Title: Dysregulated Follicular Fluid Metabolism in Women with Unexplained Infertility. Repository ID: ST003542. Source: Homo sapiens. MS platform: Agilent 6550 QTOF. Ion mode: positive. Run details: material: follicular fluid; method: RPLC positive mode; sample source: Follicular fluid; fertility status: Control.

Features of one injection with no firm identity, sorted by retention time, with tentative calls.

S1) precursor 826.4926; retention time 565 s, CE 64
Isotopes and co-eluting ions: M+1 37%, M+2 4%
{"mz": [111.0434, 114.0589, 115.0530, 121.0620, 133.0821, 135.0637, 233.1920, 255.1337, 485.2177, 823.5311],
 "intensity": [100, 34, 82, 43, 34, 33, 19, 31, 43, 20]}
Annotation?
Reads as multiply charged ion. Another ion of the same compound would help confirm this.

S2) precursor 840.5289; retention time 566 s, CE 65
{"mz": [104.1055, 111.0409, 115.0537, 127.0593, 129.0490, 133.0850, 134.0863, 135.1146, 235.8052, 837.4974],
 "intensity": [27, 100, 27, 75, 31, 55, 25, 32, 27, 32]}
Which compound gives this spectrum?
Low-mass fragments fit 133.0850 C6H13O3+, 115.0537 C9H7+, 104.1055 C5H14NO+.

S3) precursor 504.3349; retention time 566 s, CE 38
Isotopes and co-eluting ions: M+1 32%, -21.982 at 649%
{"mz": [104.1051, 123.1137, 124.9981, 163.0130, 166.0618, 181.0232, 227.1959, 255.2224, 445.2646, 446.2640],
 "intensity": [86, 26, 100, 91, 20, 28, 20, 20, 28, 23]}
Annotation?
Not annotated.

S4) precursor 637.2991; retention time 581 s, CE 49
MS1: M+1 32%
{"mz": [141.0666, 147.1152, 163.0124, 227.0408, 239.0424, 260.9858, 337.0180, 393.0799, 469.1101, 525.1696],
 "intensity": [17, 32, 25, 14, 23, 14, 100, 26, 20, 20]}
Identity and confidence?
Tentative composition C33H51O8P2+.

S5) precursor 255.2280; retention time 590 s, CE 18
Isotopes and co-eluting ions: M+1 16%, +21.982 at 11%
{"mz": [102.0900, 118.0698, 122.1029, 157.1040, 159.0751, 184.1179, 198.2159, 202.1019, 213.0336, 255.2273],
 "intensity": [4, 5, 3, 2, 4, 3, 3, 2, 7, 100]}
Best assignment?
Not annotated.

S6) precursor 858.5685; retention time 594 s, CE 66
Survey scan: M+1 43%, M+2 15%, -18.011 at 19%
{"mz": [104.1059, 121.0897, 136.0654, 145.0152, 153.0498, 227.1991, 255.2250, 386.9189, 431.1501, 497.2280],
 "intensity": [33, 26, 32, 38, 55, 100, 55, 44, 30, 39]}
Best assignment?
Low-mass fragments fit 104.1059 C5H14NO+.

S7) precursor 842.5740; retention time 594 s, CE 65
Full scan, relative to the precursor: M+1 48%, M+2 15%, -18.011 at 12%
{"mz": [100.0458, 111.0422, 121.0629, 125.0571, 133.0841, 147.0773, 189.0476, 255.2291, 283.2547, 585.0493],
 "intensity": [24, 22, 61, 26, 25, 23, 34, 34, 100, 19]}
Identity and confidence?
Unknown.

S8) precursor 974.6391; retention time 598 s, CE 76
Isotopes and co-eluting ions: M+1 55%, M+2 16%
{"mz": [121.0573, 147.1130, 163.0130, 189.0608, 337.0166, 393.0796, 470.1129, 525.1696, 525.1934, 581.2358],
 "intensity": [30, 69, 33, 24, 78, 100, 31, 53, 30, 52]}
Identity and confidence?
Unknown.

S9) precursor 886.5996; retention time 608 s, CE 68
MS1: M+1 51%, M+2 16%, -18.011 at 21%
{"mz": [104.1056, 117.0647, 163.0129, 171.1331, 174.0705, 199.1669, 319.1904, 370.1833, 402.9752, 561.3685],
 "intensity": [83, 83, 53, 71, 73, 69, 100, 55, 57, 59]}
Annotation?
Low-mass fragments fit 117.0647 C4H9N2O2+, 104.1056 C5H14NO+.

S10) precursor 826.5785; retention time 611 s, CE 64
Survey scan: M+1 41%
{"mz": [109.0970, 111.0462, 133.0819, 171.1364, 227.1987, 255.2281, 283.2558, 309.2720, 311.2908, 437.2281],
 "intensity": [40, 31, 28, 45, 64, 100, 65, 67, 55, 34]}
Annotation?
No annotation.

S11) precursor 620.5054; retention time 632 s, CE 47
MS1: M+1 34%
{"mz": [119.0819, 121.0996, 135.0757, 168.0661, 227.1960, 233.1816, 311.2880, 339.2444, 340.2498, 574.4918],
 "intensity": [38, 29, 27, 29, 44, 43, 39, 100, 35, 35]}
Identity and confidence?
Low-mass fragments fit 121.0996 C9H13+.

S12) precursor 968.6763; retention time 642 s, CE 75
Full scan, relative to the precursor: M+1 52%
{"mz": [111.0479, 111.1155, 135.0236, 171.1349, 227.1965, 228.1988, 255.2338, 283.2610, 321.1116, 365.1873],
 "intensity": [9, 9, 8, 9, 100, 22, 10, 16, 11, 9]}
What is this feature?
Low-mass fragments fit 111.1155 C8H15+.

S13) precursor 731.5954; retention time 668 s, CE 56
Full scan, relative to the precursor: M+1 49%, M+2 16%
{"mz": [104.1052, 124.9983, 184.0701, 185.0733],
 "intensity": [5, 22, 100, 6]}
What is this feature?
Tentative composition C41H82N2O6P+. The selected precursor is its M+2 isotope peak.

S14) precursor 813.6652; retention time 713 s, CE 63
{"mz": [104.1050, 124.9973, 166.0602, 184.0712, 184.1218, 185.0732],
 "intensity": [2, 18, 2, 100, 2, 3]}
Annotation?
A weak lead: SM 42:3;O2, C47H91N2O6P, [M+H]+. The selected precursor is its M+2 isotope peak.

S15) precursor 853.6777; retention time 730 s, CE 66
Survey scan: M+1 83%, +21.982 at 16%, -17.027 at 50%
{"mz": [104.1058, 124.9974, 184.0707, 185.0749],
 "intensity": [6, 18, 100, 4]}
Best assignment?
Likely the lipid PC O-42:4 (C50H94NO7P, [M+H]+). The selected precursor is its M+1 isotope peak.
